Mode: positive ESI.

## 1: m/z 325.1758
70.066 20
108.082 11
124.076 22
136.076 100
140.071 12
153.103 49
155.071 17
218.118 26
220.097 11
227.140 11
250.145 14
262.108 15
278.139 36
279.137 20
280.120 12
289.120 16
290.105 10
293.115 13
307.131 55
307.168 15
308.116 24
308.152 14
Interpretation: Losses from the precursor: NH3 to 308.152, H2O to 307.168, C2H6O to 279.137, C2H5NO2 to 250.145. By mass alone: 155.071 C8H11O3+, 136.076 C8H10NO+, 124.076 C7H10NO+, 108.082 C7H10N+. Possible markers: 136.076 (tyrosine immonium). Retention 193 s.

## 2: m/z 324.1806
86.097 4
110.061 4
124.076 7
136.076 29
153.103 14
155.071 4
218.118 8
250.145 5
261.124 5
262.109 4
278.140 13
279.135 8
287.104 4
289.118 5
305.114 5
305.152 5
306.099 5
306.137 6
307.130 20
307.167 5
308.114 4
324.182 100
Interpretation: Losses from the precursor: C2H6O to 278.140. By mass alone: 155.071 C8H11O3+, 153.103 C8H13N2O+, 136.076 C8H10NO+, 124.076 C7H10NO+, 110.061 C6H8NO+, 86.097 C5H12N+. Possible markers: 136.076 (tyrosine immonium). Retention 193 s.

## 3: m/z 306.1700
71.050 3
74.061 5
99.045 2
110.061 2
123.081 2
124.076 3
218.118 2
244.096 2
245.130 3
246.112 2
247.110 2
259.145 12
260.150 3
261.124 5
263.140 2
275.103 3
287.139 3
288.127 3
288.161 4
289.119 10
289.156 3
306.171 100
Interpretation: Losses from the precursor: H2O to 288.161. By mass alone: 124.076 C7H10NO+, 110.061 C6H8NO+, 99.045 C5H7O2+. Retention 196 s.

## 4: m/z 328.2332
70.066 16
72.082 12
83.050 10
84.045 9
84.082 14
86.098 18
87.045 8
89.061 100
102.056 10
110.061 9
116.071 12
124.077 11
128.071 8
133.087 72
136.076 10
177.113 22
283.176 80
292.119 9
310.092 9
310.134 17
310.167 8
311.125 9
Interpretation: Losses from the precursor: C2H7N to 283.176. By mass alone: 128.071 C6H10NO2+, 124.077 C7H10NO+, 116.071 C5H10NO2+, 110.061 C6H8NO+, 102.056 C4H8NO2+, 89.061 C4H9O2+, 87.045 C4H7O2+, 84.045 C4H6NO+, 83.050 C5H7O+. Possible markers: 89.061 (polyethylene glycol unit). Retention 197 s.

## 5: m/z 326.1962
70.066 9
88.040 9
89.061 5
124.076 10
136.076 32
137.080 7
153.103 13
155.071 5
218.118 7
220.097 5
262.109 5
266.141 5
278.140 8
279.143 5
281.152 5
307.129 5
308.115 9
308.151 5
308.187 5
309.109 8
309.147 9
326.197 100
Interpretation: Losses from the precursor: H2O to 308.187. By mass alone: 155.071 C8H11O3+, 136.076 C8H10NO+, 124.076 C7H10NO+, 89.061 C4H9O2+, 88.040 C3H6NO2+. Possible markers: 136.076 (tyrosine immonium), 89.061 (polyethylene glycol unit). Retention 198 s.

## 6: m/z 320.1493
70.066 4 C4H8N+
84.045 6 C4H6NO+
86.098 4 C5H12N+
98.061 10 C5H8NO+
110.061 3 C6H8NO+
116.071 5 C5H10NO2+
136.076 3 C8H10NO+ (C9H12O4 lost)
144.066 4 C6H10NO3+ (C11H12O2 lost)
202.124 5 C13H16NO+ (C4H6O4 lost)
229.099 5
230.155 43 C15H20NO+ (C2H2O4 lost)
231.158 5
258.150 18 C16H20NO2+ (CH2O3 lost)
259.151 3
261.126 3
275.141 5
276.160 8 C16H22NO3+ (CO2 lost)
289.119 17
302.144 6
303.099 6
303.136 21
320.152 100 C17H22NO5+ precursor
Interpretation: Best ion formula, uncertain: C17H22NO5+. This scan alone may not settle the call. (p = 0.71). Retention 199 s.

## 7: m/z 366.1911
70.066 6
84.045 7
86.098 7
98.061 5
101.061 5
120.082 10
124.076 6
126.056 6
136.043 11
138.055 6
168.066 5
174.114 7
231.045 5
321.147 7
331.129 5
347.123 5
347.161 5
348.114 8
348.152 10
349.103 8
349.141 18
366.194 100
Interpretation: By mass alone: 174.114 C8H16NO3+, 138.055 C7H8NO2+, 126.056 C6H8NO2+, 124.076 C7H10NO+, 120.082 C8H10N+, 101.061 C5H9O2+, 98.061 C5H8NO+, 86.098 C5H12N+, 84.045 C4H6NO+. Possible markers: 120.082 (phenylalanine immonium), 86.098 (leucine or isoleucine immonium), 84.045 (glutamate or glutamine fragment). Retention 199 s.

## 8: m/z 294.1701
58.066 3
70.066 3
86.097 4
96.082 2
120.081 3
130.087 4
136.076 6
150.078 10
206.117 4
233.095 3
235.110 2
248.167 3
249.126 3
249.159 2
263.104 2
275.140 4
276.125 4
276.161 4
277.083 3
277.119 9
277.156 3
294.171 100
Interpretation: Best ion formula, uncertain: C16H24NO4+. Retention 199 s.

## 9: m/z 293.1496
70.066 4 C4H8N+
84.045 4 C4H6NO+
84.082 3 C5H10N+
86.097 4 C5H12N+
104.054 6
130.087 11 C6H12NO2+ (C9H9NO2 lost)
136.076 7 C8H10NO+ (C7H11NO3 lost)
147.048 3
162.092 3 C10H12NO+ (C5H9NO3 lost)
164.074 4
206.118 10 C12H16NO2+ (C3H5NO2 lost)
231.150 7 C14H19N2O+ (CH2O3 lost)
233.094 3 C12H13N2O3+ (C3H8O lost)
234.113 3
247.145 6 C14H19N2O2+ (CH2O2 lost)
249.161 4 C14H21N2O2+ (CO2 lost)
275.104 8
275.140 17
276.089 3
276.125 7 C15H18NO4+ (NH3 lost)
276.161 5
293.152 100 C15H21N2O4+ precursor
Interpretation: Likely formula C15H20N2O4 ([M+H]+, ion C15H21N2O4+). (p = 0.79). Retention 200 s.

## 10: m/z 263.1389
70.066 14 C4H8N+ (C10H11NO3 lost)
86.097 4 C5H12N+ (C9H7NO3 lost)
104.054 5
116.071 13 C5H10NO2+ (C9H9NO lost)
120.082 14 C8H10N+ (C6H9NO3 lost)
144.081 6 C10H10N+ (C4H9NO3 lost)
158.097 15 C11H12N+ (C3H7NO3 lost)
162.092 3 C10H12NO+ (C4H7NO2 lost)
174.092 6 C11H12NO+ (C3H7NO2 lost)
185.109 4 C12H13N2+ (C2H6O3 lost)
198.080 3
203.120 3 C12H15N2O+ (C2H4O2 lost)
204.103 3 C12H14NO2+ (C2H5NO lost)
213.103 26 C13H13N2O+ (CH6O2 lost)
216.103 13 C13H14NO2+ (CH5NO lost)
218.118 5 C13H16NO2+ (CH3NO lost)
220.133 3
231.114 21 C13H15N2O2+ (CH4O lost)
245.093 6
245.129 26
246.113 8
263.140 100 C14H19N2O3+ precursor
Interpretation: Likely formula C14H18N2O3 ([M+H]+, ion C14H19N2O3+). (p = 0.86). Retention 202 s.

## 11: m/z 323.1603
72.082 5 C4H10N+
86.097 5 C5H12N+
124.076 6 C7H10NO+ (C9H13NO4 lost)
207.115 6 C11H15N2O2+ (C5H8O3 lost)
216.103 6 C13H14NO2+ (C3H9NO3 lost)
234.113 6 C13H16NO3+ (C3H7NO2 lost)
259.108 5
260.090 5
261.124 6
263.105 6 C13H15N2O4+ (C3H8O lost)
273.088 5
277.119 10
278.102 5
279.136 6 C14H19N2O4+ (C2H4O lost)
287.104 15
291.099 8
291.135 7 C15H19N2O4+ (CH4O lost)
305.114 33
305.151 18 C16H21N2O4+ (H2O lost)
306.100 6
306.137 7
323.163 100 C16H23N2O5+ precursor
Interpretation: Best ion formula, uncertain: C16H23N2O5+. This spectrum alone may not be enough to confirm it. (p = 0.74). Retention 202 s.

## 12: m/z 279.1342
86.097 5 C5H12N+ (C9H7NO4 lost)
124.077 4 C7H10NO+ (C7H9NO3 lost)
147.048 3
149.024 11 C8H5O3+ (C6H14N2O lost)
174.092 4
190.123 4 C12H16NO+ (C2H3NO3 lost)
202.087 4
216.103 4 C13H14NO2+ (CH5NO2 lost)
218.119 5 C13H16NO2+ (CH3NO2 lost)
219.115 3 C12H15N2O2+ (C2H4O2 lost)
229.098 3 C13H13N2O2+ (CH6O2 lost)
233.130 5 C13H17N2O2+ (CH2O2 lost)
234.113 6
235.145 4 C13H19N2O2+ (CO2 lost)
236.129 3
247.108 8
248.092 17
261.090 3
261.125 31 C14H17N2O3+ (H2O lost)
262.107 14
262.147 4
279.137 100 C14H19N2O4+ precursor
Interpretation: Best ion formula, uncertain: C14H19N2O4+. May be an in-source fragment. (p = 0.79). Retention 203 s.

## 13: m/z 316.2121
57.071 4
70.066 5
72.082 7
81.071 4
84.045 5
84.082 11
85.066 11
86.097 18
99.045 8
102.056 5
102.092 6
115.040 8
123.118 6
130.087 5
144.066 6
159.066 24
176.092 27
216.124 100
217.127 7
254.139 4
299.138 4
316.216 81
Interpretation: By mass alone: 144.066 C6H10NO3+, 123.118 C9H15+, 115.040 C5H7O3+, 102.092 C5H12NO+, 99.045 C5H7O2+, 86.097 C5H12N+, 85.066 C5H9O+, 84.082 C5H10N+, 84.045 C4H6NO+. Possible markers: 86.097 (leucine or isoleucine immonium). Retention 203 s.

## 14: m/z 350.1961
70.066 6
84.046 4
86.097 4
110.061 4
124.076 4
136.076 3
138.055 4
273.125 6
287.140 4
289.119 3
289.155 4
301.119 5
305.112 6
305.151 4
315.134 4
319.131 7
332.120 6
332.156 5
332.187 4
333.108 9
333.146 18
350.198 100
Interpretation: Losses from the precursor: H2O to 332.187. By mass alone: 136.076 C8H10NO+, 124.076 C7H10NO+, 110.061 C6H8NO+, 86.097 C5H12N+. Possible markers: 136.076 (tyrosine immonium), 86.097 (leucine or isoleucine immonium). Retention 204 s.

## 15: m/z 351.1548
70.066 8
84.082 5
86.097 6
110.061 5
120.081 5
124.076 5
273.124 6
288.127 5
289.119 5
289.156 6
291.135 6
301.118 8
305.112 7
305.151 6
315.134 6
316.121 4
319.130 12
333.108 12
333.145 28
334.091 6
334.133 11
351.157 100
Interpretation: Likely formula C17H22N2O6 ([M+H]+, ion C17H23N2O6+). Retention 204 s.

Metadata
Source given for the study: environmental samples
Study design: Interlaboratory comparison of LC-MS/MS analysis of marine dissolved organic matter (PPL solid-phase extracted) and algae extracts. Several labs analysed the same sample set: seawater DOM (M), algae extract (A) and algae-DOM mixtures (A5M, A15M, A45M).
This injection: method: laboratory 12; extract: PPL solid-phase extraction; material: algae extract 5% in marine DOM
Study: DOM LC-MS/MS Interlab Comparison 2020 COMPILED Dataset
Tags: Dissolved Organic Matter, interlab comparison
